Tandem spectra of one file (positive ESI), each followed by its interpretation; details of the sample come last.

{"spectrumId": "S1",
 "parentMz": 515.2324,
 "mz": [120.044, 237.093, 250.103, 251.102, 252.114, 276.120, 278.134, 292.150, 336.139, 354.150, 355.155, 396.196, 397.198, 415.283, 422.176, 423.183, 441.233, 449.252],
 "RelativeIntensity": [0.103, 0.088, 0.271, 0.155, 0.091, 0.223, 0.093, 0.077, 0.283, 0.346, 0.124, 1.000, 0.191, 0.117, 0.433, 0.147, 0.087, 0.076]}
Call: Fragments: 354.150 C21H21FNO3+, 336.139 C21H19FNO2+, 250.103 C17H13FN+. Tentatively CC(C)c1c(C(=O)Nc2ccccc2)c(-c2ccccc2)c(-c2ccc(F)cc2)n1CCC(O)CC(=O)O (C31H31FN2O4, [M+H]+). Likely class: Pyrroles. (p = 0.67). Elutes at 512 s.
Ranked candidates for C31H31FN2O4 [M+H]+: CC(C)c1c(C(=O)Nc2ccccc2)c(-c2ccccc2)c(-c2ccc(F)cc2)n1CCC(O)CC(=O)O, p=0.67 | other, p=0.33

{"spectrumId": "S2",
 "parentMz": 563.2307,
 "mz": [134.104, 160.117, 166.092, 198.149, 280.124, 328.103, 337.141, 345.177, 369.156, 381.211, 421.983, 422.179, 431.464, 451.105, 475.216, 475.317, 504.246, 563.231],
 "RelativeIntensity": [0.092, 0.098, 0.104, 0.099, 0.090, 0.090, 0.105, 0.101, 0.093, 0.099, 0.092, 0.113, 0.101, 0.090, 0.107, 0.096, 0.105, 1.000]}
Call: Ion formula C33H33FN2NaO4+; adduct and structure open. Another ion of the same compound would help confirm this. Elutes at 524 s.

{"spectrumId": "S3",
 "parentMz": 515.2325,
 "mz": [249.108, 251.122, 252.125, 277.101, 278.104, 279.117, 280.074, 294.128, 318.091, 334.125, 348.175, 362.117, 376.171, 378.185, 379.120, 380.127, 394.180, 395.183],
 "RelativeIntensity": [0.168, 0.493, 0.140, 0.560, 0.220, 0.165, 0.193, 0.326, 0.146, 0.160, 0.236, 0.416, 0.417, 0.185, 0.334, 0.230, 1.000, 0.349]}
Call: Ion C31H32FN2O4+, likely [M+H]+ of C31H31FN2O4; structure open. This scan alone may not settle the call. (p = 0.76). Elutes at 546 s.
Ranked candidates for C31H31FN2O4 [M+H]+: CC(C)c1c(C(=O)Nc2ccc(O)cc2)c(-c2ccccc2)c(-c2ccc(F)cc2)n1CCCCC(=O)O (in silico), p=0.12 | other, p=0.88

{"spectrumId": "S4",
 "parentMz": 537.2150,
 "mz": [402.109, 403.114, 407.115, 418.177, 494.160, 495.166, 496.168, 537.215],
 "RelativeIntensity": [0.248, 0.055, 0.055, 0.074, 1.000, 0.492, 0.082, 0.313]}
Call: Best ion formula, uncertain: C31H31FN2NaO4+. Another ion of the same compound would help confirm this. (p = 0.72). Elutes at 546 s.

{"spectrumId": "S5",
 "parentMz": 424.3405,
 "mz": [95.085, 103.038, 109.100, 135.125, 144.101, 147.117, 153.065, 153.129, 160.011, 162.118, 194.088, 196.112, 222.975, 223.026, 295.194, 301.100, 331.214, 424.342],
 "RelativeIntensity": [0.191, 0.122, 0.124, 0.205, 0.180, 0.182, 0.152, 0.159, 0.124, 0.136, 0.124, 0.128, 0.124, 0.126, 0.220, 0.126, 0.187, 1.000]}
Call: Best ion formula, uncertain: C25H46NO4+. This scan alone may not settle the call. Some main peaks are unassigned, so the spectrum may be mixed. Elutes at 553 s.

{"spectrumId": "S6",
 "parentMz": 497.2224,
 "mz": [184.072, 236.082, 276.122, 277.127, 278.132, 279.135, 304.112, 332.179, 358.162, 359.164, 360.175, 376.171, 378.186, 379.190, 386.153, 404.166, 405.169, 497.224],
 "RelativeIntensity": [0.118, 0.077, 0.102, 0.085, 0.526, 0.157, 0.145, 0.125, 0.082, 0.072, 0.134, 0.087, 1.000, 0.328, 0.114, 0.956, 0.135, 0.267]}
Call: Ion C31H30FN2O3+, likely [M+H]+ of C31H29FN2O3; structure open. This scan alone may not settle the call. (p = 0.78). Elutes at 559 s.

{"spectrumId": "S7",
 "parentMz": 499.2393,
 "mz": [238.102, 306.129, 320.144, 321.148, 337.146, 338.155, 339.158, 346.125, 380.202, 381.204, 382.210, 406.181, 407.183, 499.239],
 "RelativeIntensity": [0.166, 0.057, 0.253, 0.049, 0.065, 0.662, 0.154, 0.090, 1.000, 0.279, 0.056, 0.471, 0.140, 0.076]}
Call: [M+H]+ of C31H31FN2O3, probably CC(C)c1c(C(=O)Nc2ccccc2)c(-c2ccccc2)c(-c2ccc(F)cc2)n1CCCCC(=O)O. Likely class: Pyrroles. (p = 0.74). Elutes at 564 s.
Ranked candidates for C31H31FN2O3 [M+H]+: CC(C)c1c(C(=O)Nc2ccccc2)c(-c2ccccc2)c(-c2ccc(F)cc2)n1CCCCC(=O)O, p=0.74 | other, p=0.26

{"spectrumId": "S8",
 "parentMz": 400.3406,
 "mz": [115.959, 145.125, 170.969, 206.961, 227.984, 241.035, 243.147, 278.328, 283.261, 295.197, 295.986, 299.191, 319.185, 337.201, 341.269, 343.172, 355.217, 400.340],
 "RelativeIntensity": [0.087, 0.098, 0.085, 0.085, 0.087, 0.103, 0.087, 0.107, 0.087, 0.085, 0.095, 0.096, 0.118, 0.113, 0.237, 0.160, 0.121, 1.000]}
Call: Fragments: 341.269 C20H37O4+, 283.261 C18H35O2+. Best ion formula, uncertain: C23H46NO4+. Elutes at 573 s.

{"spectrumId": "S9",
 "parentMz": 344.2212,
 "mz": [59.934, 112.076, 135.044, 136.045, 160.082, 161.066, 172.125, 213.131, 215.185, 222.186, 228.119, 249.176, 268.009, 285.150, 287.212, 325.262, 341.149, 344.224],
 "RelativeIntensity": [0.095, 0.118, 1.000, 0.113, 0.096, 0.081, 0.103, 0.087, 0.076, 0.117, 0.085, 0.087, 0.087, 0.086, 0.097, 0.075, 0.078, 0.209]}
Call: Fragment formulas: 222.186 C14H24NO+, 135.044 C8H7O2+. Best ion formula, uncertain: C21H30NO3+. (p = 0.88). Elutes at 586 s.

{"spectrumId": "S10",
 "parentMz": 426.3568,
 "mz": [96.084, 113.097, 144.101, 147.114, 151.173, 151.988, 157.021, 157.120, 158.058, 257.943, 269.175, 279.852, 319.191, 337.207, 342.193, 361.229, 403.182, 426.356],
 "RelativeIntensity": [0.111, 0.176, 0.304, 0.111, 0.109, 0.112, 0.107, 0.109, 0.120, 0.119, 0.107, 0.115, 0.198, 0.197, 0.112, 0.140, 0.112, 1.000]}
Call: Fragments: 269.175 C15H25O4+, 144.101 C7H14NO2+, 113.097 C7H13O+. Best ion formula, uncertain: C25H48NO4+. Some main peaks are unassigned, so the spectrum may be mixed. Elutes at 588 s.

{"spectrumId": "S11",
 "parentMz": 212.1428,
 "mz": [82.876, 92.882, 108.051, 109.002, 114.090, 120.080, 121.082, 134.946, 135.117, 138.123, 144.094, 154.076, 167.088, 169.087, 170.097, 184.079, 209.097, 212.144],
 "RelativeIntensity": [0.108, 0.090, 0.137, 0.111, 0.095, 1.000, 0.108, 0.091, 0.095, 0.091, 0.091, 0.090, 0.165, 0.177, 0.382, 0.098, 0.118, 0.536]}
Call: Losses from the precursor: C3H6 to 170.097. Peaks explained: 170.097 C12H12N+, 135.117 C10H15+, 120.080 C8H10N+. Ion C15H18N+, likely [M+H]+ of C15H17N; structure open. (p = 0.82). Elutes at 601 s.

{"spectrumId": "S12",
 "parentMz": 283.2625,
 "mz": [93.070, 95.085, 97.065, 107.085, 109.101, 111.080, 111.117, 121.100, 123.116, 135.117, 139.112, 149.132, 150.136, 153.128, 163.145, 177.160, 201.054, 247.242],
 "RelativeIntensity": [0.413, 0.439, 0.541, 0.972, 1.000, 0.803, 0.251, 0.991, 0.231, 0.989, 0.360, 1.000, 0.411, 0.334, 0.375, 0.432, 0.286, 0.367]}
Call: Losses from the precursor: 2 H2O to 247.242. Main product ions: 149.132 C11H17+, 121.100 C9H13+, 109.101 C8H13+. Best ion formula, uncertain: C18H35O2+. (p = 0.77). Elutes at 615 s.

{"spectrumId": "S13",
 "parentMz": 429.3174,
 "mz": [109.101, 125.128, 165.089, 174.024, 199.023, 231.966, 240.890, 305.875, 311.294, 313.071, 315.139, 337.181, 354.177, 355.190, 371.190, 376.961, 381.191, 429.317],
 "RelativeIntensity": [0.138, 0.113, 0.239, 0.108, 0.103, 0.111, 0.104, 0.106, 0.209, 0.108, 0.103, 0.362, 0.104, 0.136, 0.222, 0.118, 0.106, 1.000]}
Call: Best ion formula, uncertain: C24H45O6+. This scan alone may not settle the call. Some main peaks are unassigned, so the spectrum may be mixed. Elutes at 626 s.

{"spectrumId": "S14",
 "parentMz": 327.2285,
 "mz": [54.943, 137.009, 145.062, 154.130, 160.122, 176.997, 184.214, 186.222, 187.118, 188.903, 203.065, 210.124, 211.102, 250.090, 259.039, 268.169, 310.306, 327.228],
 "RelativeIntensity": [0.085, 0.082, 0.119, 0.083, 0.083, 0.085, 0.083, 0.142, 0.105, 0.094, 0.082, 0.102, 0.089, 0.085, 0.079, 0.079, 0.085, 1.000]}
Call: Best ion formula, uncertain: C20H32NaO2+. This scan alone may not settle the call. Elutes at 628 s.

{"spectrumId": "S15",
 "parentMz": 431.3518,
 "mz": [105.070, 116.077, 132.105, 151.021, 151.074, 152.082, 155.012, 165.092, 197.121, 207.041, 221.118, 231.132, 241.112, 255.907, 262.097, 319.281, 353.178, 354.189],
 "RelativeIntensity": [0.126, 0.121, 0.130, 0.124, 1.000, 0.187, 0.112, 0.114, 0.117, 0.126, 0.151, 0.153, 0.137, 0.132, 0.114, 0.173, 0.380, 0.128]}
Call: Peaks explained: 151.074 C9H11O2+, 105.070 C8H9+. Best ion formula, uncertain: C28H47O3+. Some main peaks are unassigned, so the spectrum may be mixed. Elutes at 649 s.

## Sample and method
Organisms in the study include: Homo sapiens, Rattus norvegicus
Acquired on: maXis
Preparation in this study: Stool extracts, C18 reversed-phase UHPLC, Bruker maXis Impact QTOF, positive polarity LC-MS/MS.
Sample: material: stool; method: C18 RP-UHPLC, positive mode, Bruker maXis Impact
Dataset: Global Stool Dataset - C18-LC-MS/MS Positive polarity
